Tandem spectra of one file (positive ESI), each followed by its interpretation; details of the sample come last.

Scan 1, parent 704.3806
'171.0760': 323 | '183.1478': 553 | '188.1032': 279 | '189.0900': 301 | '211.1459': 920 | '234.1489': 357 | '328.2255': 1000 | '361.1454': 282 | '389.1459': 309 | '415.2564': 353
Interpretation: Unassigned. Retention 113 s.

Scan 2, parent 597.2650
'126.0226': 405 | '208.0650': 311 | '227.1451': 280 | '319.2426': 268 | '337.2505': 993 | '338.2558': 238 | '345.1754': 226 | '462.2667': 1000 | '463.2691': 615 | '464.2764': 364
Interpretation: Unknown. Retention 143 s.

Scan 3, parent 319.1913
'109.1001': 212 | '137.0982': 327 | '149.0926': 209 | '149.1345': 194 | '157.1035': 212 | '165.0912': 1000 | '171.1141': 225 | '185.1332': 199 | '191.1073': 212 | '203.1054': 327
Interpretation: Tentative composition C19H27O4+. Retention 161 s.

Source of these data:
Species: Mus musculus
Instrument: impact
Material: feces
Genotype: ApoE knockout
Dataset: ApoE-Knockout Mice Hypoxia Antibiotics
MassIVE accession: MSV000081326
